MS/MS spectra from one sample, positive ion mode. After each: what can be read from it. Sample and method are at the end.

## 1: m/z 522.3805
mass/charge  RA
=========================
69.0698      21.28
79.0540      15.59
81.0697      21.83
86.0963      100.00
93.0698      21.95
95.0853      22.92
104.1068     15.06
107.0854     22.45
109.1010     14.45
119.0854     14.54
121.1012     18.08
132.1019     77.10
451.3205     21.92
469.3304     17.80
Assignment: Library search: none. Tentative formulas, best first: C30H52NO6+ 0.43. Low-mass fragments fit 132.1019 C6H14NO2+, 121.1012 C9H13+, 119.0854 C9H11+, 109.1010 C8H13+, 107.0854 C8H11+, 104.1068 C5H14NO+, 95.0853 C7H11+, 93.0698 C7H9+, 86.0963 C5H12N+, 81.0697 C6H9+, 79.0540 C6H7+, 69.0698 C5H9+. Often a marker: 104.1068 (choline), 86.0963 (leucine or isoleucine immonium); isomers are possible. Retention 420 s.

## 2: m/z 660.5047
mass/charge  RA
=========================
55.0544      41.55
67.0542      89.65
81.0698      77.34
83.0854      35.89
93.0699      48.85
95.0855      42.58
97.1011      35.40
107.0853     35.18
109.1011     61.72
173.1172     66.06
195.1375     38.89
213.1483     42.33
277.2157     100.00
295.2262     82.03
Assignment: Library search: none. Tentative formulas, best first: C36H70NO9+ 0.76. Under C36H70NO9+: fragment formulas: 295.2262 C18H31O3+, 277.2157 C18H29O2+, 213.1483 C12H21O3+, 195.1375 C12H19O2+, 173.1172 C9H17O3+, 109.1011 C8H13+, 107.0853 C8H11+, 97.1011 C7H13+, 95.0855 C7H11+, 93.0699 C7H9+, 83.0854 C6H11+, 81.0698 C6H9+, 67.0542 C5H7+, 55.0544 C4H7+. Retention 423 s.

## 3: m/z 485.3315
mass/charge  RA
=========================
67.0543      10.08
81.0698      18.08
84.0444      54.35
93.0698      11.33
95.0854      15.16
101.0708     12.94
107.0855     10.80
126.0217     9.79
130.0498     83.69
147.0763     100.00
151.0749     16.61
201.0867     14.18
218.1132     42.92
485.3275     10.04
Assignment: Likely formula C24H44N4O6 ([M+H]+, ion C24H45N4O6+). Retention 424 s.
Assigned peaks: 67.0543 C5H7+; 81.0698 C6H9+; 84.0444 C4H6NO+; 93.0698 C7H9+; 95.0854 C7H11+; 101.0708 C4H9N2O+; 107.0855 C8H11+; 130.0498 C5H8NO3+; 147.0763 C5H11N2O3+; 151.0749 C9H11O2+; 201.0867 C8H13N2O4+; 218.1132 C8H16N3O4+; 485.3275 C24H45N4O6+ precursor
Chance of each structure for C24H44N4O6 [M+H]+: CCCCCCCCCCCCCC(=O)NCC(=O)NC(C)C(=O)NC(CCC(N)=O)C(=O)O (46%); something else (54%)

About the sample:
Organism: Mus musculus
MS platform: Q Exactive
Study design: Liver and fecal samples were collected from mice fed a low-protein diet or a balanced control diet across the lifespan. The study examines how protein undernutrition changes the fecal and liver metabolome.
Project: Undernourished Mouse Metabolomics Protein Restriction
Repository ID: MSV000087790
